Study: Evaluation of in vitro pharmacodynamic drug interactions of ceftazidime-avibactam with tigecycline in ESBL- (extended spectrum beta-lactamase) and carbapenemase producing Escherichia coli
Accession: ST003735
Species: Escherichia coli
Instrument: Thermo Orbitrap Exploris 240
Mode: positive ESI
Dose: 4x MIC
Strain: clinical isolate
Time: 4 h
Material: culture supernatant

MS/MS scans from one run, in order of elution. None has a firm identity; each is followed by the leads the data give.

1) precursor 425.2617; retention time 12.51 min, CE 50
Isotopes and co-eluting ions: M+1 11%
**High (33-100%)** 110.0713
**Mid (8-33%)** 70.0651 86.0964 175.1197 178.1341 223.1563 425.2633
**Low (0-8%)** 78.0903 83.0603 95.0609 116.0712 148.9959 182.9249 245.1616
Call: Tentatively CC(C)CC(NC(=O)C(N)Cc1cnc[nH]1)C(=O)NC(CCCN=C(N)N)C(=O)O or a related isomer (C18H32N8O4, [M+H]+). Likely class: Polypeptides. (p = 0.52).
Structure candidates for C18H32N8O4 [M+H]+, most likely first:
- 16% CC(C)CC(NC(=O)C(N)Cc1cnc[nH]1)C(=O)NC(CCCN=C(N)N)C(=O)O
- 11% histidylisoleucylarginine, CCC(C)C(NC(=O)C(N)Cc1cnc[nH]1)C(=O)NC(CCCN=C(N)N)C(=O)O
- 73% not listed
Peak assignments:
- 70.0651 C4H8N+
- 83.0603 C4H7N2+
- 86.0964 C5H12N+
- 95.0609 C5H7N2+
- 110.0713 C5H8N3+
- 116.0712 C5H10NO2+
- 175.1197 C6H15N4O2+
- 178.1341 C10H16N3+
- 223.1563 C13H21NO2+•
- 245.1616 C10H21N4O3+
- 425.2633 C18H33N8O4+ precursor

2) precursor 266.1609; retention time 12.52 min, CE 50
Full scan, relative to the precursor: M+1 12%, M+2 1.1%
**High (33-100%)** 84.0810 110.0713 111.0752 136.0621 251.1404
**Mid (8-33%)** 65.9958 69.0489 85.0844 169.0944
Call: Ion formula C12H20N5O2+; adduct and structure open. This scan alone may not settle the call.

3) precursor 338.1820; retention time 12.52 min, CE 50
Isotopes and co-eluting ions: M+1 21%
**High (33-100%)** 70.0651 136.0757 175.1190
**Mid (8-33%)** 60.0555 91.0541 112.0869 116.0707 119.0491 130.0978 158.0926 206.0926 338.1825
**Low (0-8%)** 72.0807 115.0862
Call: [M+H]+ of C15H23N5O4; probably Kyotorphin, N=C(N)NCCCC(NC(=O)C(N)Cc1ccc(O)cc1)C(=O)O or a near isomer. Likely class: Carboxylic acids and derivatives. (p = 0.82).
Structure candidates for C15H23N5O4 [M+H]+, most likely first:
- 82% Kyotorphin, N=C(N)NCCCC(NC(=O)C(N)Cc1ccc(O)cc1)C(=O)O
- 18% not listed
Peak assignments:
- 70.0651 C4H8N+
- 72.0807 C4H10N+
- 91.0541 C7H7+
- 112.0869 C5H10N3+
- 115.0862 C5H11N2O+
- 116.0707 C5H10NO2+
- 119.0491 C8H7O+
- 130.0978 C5H12N3O+
- 136.0757 C8H10NO+
- 158.0926 C6H12N3O2+
- 175.1190 C6H15N4O2+
- 206.0926 C10H12N3O2+
- 338.1825 C15H24N5O4+ precursor

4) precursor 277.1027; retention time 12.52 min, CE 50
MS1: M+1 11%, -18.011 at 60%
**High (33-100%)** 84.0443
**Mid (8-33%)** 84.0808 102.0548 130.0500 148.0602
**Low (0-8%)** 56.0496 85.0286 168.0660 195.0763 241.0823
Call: Tentatively Glu-glu, NC(CCC(=O)O)C(=O)NC(CCC(=O)O)C(=O)O or a related isomer (C10H16N2O7, [M+H]+). Likely class: Carboxylic acids and derivatives. (p = 0.70).
Structure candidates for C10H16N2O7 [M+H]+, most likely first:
- 70% Glu-glu, NC(CCC(=O)O)C(=O)NC(CCC(=O)O)C(=O)O
- 7% .gamma.-Glutamyl-L-glutamic Acid, NC(CCC(=O)NC(CCC(=O)O)C(=O)O)C(=O)O
- 23% not listed
Peak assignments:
- 56.0496 C3H6N+
- 84.0443 C4H6NO+
- 84.0808 C5H10N+
- 102.0548 C4H8NO2+
- 130.0500 C5H8NO3+
- 148.0602 C5H10NO4+

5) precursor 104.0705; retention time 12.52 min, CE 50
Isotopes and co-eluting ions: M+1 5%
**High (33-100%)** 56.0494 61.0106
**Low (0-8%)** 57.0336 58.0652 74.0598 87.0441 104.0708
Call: Ion C4H10NO2+, likely [M+H]+ of C4H9NO2; structure open. (p = 0.86).
Structure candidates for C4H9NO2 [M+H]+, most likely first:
- 11% (3-aminooxetan-3-yl)methanol, NC1(CO)COC1
- 89% not listed
Peak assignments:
- 56.0494 C3H6N+ (CH4O2 lost)
- 57.0336 C3H5O+ (CH5NO lost)
- 58.0652 C3H8N+ (CH2O2 lost)
- 87.0441 C4H7O2+ (NH3 lost)
- 104.0708 C4H10NO2+ precursor

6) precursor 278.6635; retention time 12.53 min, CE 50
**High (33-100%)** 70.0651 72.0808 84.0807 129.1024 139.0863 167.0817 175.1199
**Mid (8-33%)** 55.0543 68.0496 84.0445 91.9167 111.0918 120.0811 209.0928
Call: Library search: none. No formula scored well. By mass alone: 72.0808 C4H10N+, 70.0651 C4H8N+, 68.0496 C4H6N+, 55.0543 C4H7+. Commonly read as 70.0651 (proline immonium), though other structures fit.

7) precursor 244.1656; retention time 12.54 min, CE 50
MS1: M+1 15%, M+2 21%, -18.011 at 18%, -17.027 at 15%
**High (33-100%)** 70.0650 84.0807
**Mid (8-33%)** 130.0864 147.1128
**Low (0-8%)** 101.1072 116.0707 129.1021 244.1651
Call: Tentatively Lysylproline, NCCCCC(N)C(=O)N1CCCC1C(=O)O or a related isomer (C11H21N3O3, [M+H]+). Likely class: Carboxylic acids and derivatives. (p = 0.50).
Structure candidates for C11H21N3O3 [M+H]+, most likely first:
- 17% Lysylproline, NCCCCC(N)C(=O)N1CCCC1C(=O)O
- 14% prolyllysine, NCCCCC(NC(=O)C1CCCN1)C(=O)O
- 69% not listed
Peak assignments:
- 70.0650 C4H8N+
- 84.0807 C5H10N+
- 116.0707 C5H10NO2+
- 129.1021 C6H13N2O+
- 130.0864 C6H12NO2+
- 147.1128 C6H15N2O2+ (C5H7NO lost)
- 244.1651 C11H22N3O3+ precursor

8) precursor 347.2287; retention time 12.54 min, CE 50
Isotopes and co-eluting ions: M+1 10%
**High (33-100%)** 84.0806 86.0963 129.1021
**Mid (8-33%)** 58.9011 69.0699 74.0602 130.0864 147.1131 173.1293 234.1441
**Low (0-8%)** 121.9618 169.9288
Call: Tentatively Lys-Leu-Ser, CC(C)CC(NC(=O)C(N)CCCCN)C(=O)NC(CO)C(=O)O or a related isomer (C15H30N4O5, [M+H]+). Likely class: Polypeptides. (p = 0.51).
Structure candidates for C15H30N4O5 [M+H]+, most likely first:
- 20% Lys-Leu-Ser, CC(C)CC(NC(=O)C(N)CCCCN)C(=O)NC(CO)C(=O)O
- 5% Lys-Ile-Ser, CCC(C)C(NC(=O)C(N)CCCCN)C(=O)NC(CO)C(=O)O
- 75% not listed
Peak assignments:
- 69.0699 C5H9+
- 74.0602 C3H8NO+
- 84.0806 C5H10N+
- 86.0963 C5H12N+
- 129.1021 C6H13N2O+
- 130.0864 C6H12NO2+
- 147.1131 C6H15N2O2+
- 173.1293 C8H17N2O2+
- 234.1441 C9H20N3O4+

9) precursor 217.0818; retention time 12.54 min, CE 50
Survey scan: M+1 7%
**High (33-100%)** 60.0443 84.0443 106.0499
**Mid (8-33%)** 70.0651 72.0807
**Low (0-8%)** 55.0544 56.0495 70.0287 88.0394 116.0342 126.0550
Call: Tentatively O=C1CCC(C(=O)NC(CO)C(=O)O)N1 or a related isomer (C8H12N2O5, [M+H]+). Likely class: Carboxylic acids and derivatives. (p = 0.51).
Structure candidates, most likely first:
- 46% O=C1CCC(C(=O)NC(CO)C(=O)O)N1 as [M+H]+
- 9% H-glu-ser-oh, NC(CCC(=O)O)C(=O)NC(CO)C(=O)O as [M+H-H2O]+
- 45% not listed
Peak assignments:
- 56.0495 C3H6N+
- 60.0443 C2H6NO+
- 70.0287 C3H4NO+
- 70.0651 C4H8N+
- 72.0807 C4H10N+
- 84.0443 C4H6NO+
- 88.0394 C3H6NO2+
- 106.0499 C3H8NO3+
- 116.0342 C4H6NO3+
- 126.0550 C6H8NO2+ (C2H5NO3 lost)

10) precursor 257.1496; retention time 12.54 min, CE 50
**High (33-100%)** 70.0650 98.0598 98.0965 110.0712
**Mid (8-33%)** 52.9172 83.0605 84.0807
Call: Ion C12H21N2O4+, likely [M+H]+ of C12H20N2O4; structure open. Likely class: Carboxylic acids and derivatives. (p = 0.72) The spectrum may be mixed.
Structure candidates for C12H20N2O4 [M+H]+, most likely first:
- 10% CCC(C)C(NC(=O)CN1CCCC1=O)C(=O)O
- 6% CC(C)CC(NC(=O)C1CCCN1C=O)C(=O)O (in silico)
- 5% CCC(C)C(NC(=O)C1CCCN1C=O)C(=O)O (in silico)
- 3% CC(C)CC(NC(=O)CN1CCCC1=O)C(=O)O
- 76% not listed
Peak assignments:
- 70.0650 C4H8N+
- 83.0605 C4H7N2+
- 84.0807 C5H10N+
- 98.0598 C5H8NO+
- 98.0965 C6H12N+

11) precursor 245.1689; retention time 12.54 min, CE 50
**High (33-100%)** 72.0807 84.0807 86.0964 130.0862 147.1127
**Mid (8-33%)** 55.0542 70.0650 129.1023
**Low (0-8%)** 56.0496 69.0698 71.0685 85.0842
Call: Ion C11H22N3O3+, likely [M+H]+ of C11H21N3O3; structure open. Likely class: Carboxylic acids and derivatives. The selected precursor is its M+1 isotope peak. (p = 0.92) The spectrum may be mixed.

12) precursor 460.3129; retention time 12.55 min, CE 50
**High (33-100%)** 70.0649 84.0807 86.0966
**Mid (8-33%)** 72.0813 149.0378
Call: Ion formula C21H42N5O6+; adduct and structure open. This scan alone may not settle the call. (p = 0.98).
Peak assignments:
- 70.0649 C4H8N+
- 72.0813 C4H10N+
- 84.0807 C5H10N+
- 86.0966 C5H12N+

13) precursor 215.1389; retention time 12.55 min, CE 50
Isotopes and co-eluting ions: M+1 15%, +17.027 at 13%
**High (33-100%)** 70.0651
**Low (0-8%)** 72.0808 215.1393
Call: [M+H]+ of C10H18N2O3; probably H-Pro-Val-OH, CC(C)C(NC(=O)C1CCCN1)C(=O)O or a near isomer. Likely class: Carboxylic acids and derivatives. (p = 0.78).
Structure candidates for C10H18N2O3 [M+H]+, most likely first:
- 78% H-Pro-Val-OH, CC(C)C(NC(=O)C1CCCN1)C(=O)O
- 22% not listed
Peak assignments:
- 70.0651 C4H8N+
- 215.1393 C10H19N2O3+ precursor

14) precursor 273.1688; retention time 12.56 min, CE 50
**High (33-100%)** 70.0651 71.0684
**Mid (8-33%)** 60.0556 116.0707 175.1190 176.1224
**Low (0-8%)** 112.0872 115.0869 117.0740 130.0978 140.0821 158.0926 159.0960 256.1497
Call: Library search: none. No formula scored well. By mass alone: 70.0651 C4H8N+. Commonly read as 70.0651 (proline immonium), though other structures fit. The spectrum may be mixed.

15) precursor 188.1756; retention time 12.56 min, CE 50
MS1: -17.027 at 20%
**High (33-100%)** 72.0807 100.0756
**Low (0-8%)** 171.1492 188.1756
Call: Likely N1-Acetylspermidine, CC(=O)NCCCNCCCCN (C9H21N3O, [M+H]+). Likely class: Carboximidic acids and derivatives. (p = 0.71).
Structure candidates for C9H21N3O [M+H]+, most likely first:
- 71% N1-Acetylspermidine, CC(=O)NCCCNCCCCN
- 29% not listed
Peak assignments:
- 72.0807 C4H10N+ (piece *CCCCN)
- 100.0756 C5H10NO+ (piece *CCCNC(C)=O)
- 171.1492 C9H19N2O+ (NH3 lost)
- 188.1756 C9H22N3O+ precursor

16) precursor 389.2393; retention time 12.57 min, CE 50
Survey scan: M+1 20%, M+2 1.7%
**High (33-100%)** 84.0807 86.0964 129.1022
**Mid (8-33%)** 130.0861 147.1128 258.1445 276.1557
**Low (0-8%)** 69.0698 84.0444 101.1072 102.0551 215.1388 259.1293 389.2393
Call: Tentatively Lys-Ile-Glu, CCC(C)C(NC(=O)C(N)CCCCN)C(=O)NC(CCC(=O)O)C(=O)O or a related isomer (C17H32N4O6, [M+H]+). Likely class: Polypeptides. (p = 0.50).
Structure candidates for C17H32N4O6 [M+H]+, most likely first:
- 30% Lys-Ile-Glu, CCC(C)C(NC(=O)C(N)CCCCN)C(=O)NC(CCC(=O)O)C(=O)O
- 11% Lys-Leu-Glu, CC(C)CC(NC(=O)C(N)CCCCN)C(=O)NC(CCC(=O)O)C(=O)O
- 59% not listed
Peak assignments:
- 69.0698 C5H9+
- 84.0444 C4H6NO+
- 84.0807 C5H10N+
- 86.0964 C5H12N+
- 102.0551 C4H8NO2+
- 129.1022 C6H13N2O+
- 130.0861 C6H12NO2+
- 147.1128 C6H15N2O2+
- 215.1388 C10H19N2O3+
- 258.1445 C11H20N3O4+
- 276.1557 C11H22N3O5+
- 389.2393 C17H33N4O6+ precursor

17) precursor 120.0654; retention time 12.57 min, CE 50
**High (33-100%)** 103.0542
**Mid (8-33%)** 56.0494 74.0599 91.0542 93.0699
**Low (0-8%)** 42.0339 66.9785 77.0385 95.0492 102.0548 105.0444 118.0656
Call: Ion formula C4H10NO3+; adduct and structure open. The spectrum may be mixed.

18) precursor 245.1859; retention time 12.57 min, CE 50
**High (33-100%)** 72.0807 84.0807 130.0862 147.1128
**Mid (8-33%)** 55.0542 86.0963 129.1022
**Low (0-8%)** 69.0698 70.0651 85.0842
Call: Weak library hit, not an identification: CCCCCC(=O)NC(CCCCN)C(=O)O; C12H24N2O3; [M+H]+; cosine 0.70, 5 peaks. No formula scored well. By mass alone: 147.1128 C6H15N2O2+, 130.0862 C6H12NO2+, 129.1022 C6H13N2O+, 86.0963 C5H12N+, 84.0807 C5H10N+, 72.0807 C4H10N+, 70.0651 C4H8N+, 55.0542 C4H7+. Commonly read as 86.0963 (leucine or isoleucine immonium), 84.0807 (lysine or pipecolate immonium), though other structures fit.

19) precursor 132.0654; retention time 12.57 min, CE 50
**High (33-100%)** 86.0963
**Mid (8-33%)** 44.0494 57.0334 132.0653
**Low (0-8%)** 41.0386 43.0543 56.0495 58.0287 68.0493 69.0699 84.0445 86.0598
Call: Ion formula C5H10NO3+; adduct and structure open. Much of the strong signal is not assigned to this ion. The spectrum may be mixed.

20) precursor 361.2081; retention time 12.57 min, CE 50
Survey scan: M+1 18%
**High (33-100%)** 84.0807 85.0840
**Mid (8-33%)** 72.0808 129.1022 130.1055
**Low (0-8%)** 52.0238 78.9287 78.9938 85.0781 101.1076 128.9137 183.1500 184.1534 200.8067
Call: Ion C15H29N4O6+, likely [M+H]+ of C15H28N4O6; structure open. This scan alone may not settle the call. (p = 0.93).
Structure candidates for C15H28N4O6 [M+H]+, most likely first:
- 44% Lys-Val-Asp, CC(C)C(NC(=O)C(N)CCCCN)C(=O)NC(CC(=O)O)C(=O)O
- 56% not listed
Peak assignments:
- 72.0808 C4H10N+
- 84.0807 C5H10N+
- 129.1022 C6H13N2O+

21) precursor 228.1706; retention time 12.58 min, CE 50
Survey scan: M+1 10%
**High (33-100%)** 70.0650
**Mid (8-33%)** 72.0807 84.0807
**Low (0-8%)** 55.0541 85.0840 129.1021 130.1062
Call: Ion C11H22N3O2+, likely [M+H]+ of C11H21N3O2; structure open. Likely class: Carboxylic acids and derivatives. (p = 0.83).
Peak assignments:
- 70.0650 C4H8N+
- 72.0807 C4H10N+
- 84.0807 C5H10N+
- 129.1021 C6H13N2O+ (C5H9NO lost)

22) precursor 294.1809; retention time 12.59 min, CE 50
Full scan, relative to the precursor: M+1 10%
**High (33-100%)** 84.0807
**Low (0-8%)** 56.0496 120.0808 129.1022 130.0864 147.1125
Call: Tentatively Lysylphenylalanine, NCCCCC(N)C(=O)NC(Cc1ccccc1)C(=O)O or a related isomer (C15H23N3O3, [M+H]+). Likely class: Carboxylic acids and derivatives. (p = 0.53).
Structure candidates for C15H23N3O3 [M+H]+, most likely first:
- 35% Lysylphenylalanine, NCCCCC(N)C(=O)NC(Cc1ccccc1)C(=O)O
- 6% phenylalanyllysine, NCCCCC(NC(=O)C(N)Cc1ccccc1)C(=O)O
- 59% not listed
Peak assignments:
- 84.0807 C5H10N+
- 120.0808 C8H10N+

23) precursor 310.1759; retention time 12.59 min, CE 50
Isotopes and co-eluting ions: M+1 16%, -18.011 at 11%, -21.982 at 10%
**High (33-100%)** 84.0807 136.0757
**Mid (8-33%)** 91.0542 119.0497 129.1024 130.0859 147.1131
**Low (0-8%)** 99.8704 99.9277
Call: [M+H]+ of C15H23N3O4; probably tyrosyllysine, NCCCCC(NC(=O)C(N)Cc1ccc(O)cc1)C(=O)O or a near isomer. Likely class: Carboxylic acids and derivatives. (p = 0.73).
Structure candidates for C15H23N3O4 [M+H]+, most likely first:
- 73% tyrosyllysine, NCCCCC(NC(=O)C(N)Cc1ccc(O)cc1)C(=O)O
- 27% not listed
Peak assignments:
- 84.0807 C5H10N+
- 91.0542 C7H7+
- 119.0497 C8H7O+
- 129.1024 C6H13N2O+
- 130.0859 C6H12NO2+
- 136.0757 C8H10NO+
- 147.1131 C6H15N2O2+

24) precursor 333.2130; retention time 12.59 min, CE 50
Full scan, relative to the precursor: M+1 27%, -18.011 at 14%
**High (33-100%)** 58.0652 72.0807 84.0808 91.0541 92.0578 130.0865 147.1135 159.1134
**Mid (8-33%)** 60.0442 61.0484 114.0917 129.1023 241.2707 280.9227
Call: Tentatively valylseryllysine, CC(C)C(N)C(=O)NC(CO)C(=O)NC(CCCCN)C(=O)O or a related isomer (C14H28N4O5, [M+H]+). Likely class: Polypeptides. (p = 0.51).
Structure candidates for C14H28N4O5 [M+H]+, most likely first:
- 36% valylseryllysine, CC(C)C(N)C(=O)NC(CO)C(=O)NC(CCCCN)C(=O)O
- 8% serylvalyllysine, CC(C)C(NC(=O)C(N)CO)C(=O)NC(CCCCN)C(=O)O
- 56% not listed
Peak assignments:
- 58.0652 C3H8N+
- 60.0442 C2H6NO+
- 72.0807 C4H10N+
- 84.0808 C5H10N+
- 91.0541 C7H7+
- 114.0917 C6H12NO+
- 129.1023 C6H13N2O+
- 130.0865 C6H12NO2+
- 147.1135 C6H15N2O2+
- 159.1134 C7H15N2O2+

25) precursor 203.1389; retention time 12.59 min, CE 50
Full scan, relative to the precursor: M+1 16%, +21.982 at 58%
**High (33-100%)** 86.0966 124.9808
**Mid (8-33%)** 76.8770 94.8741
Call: Ion formula C9H19N2O3+; adduct and structure open. Much of the strong signal is not assigned to this ion.

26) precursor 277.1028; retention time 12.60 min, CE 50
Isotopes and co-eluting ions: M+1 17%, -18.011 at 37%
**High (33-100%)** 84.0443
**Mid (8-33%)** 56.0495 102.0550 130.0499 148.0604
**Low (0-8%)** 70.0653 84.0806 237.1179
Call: Tentatively Glu-glu, NC(CCC(=O)O)C(=O)NC(CCC(=O)O)C(=O)O or a related isomer (C10H16N2O7, [M+H]+). Likely class: Carboxylic acids and derivatives. (p = 0.69).
Structure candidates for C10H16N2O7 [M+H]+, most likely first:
- 69% Glu-glu, NC(CCC(=O)O)C(=O)NC(CCC(=O)O)C(=O)O
- 7% .gamma.-Glutamyl-L-glutamic Acid, NC(CCC(=O)NC(CCC(=O)O)C(=O)O)C(=O)O
- 24% not listed
Peak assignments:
- 56.0495 C3H6N+
- 70.0653 C4H8N+
- 84.0443 C4H6NO+
- 102.0550 C4H8NO2+
- 130.0499 C5H8NO3+
- 148.0604 C5H10NO4+

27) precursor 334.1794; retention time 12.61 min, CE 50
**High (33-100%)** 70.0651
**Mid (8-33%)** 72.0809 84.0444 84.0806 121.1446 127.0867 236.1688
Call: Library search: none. Candidate ion formulas, none certain: C14H28N3O4S+, score 0.16. By mass alone: 127.0867 C6H11N2O+, 84.0806 C5H10N+, 84.0444 C4H6NO+, 72.0809 C4H10N+, 70.0651 C4H8N+. Commonly read as 84.0806 (lysine or pipecolate immonium), 84.0444 (glutamate or glutamine fragment), 70.0651 (proline immonium), though other structures fit.

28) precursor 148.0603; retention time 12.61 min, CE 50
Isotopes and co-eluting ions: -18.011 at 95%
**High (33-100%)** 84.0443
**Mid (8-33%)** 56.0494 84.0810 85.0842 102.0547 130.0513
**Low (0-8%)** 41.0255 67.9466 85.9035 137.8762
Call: [M+H]+ of C5H9NO4; probably glutamic acid, NC(CCC(=O)O)C(=O)O or a near isomer. Likely class: Carboxylic acids and derivatives. (p = 0.70).
Structure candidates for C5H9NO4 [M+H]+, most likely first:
- 44% glutamic acid, NC(CCC(=O)O)C(=O)O
- 56% not listed
Peak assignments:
- 56.0494 C3H6N+ (C2H4O4 lost)
- 84.0443 C4H6NO+ (CH2O2 + H2O lost)
- 102.0547 C4H8NO2+ (CH2O2 lost)

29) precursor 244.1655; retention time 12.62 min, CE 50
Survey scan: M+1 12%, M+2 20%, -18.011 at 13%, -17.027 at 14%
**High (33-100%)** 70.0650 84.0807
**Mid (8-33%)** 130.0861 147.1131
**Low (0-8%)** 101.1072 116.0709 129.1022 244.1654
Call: Tentatively Lysylproline, NCCCCC(N)C(=O)N1CCCC1C(=O)O or a related isomer (C11H21N3O3, [M+H]+). Likely class: Carboxylic acids and derivatives. (p = 0.50).
Structure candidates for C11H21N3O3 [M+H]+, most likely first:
- 17% Lysylproline, NCCCCC(N)C(=O)N1CCCC1C(=O)O
- 14% prolyllysine, NCCCCC(NC(=O)C1CCCN1)C(=O)O
- 69% not listed
Peak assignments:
- 70.0650 C4H8N+
- 84.0807 C5H10N+
- 116.0709 C5H10NO2+
- 129.1022 C6H13N2O+
- 130.0861 C6H12NO2+
- 147.1131 C6H15N2O2+ (C5H7NO lost)
- 244.1654 C11H22N3O3+ precursor
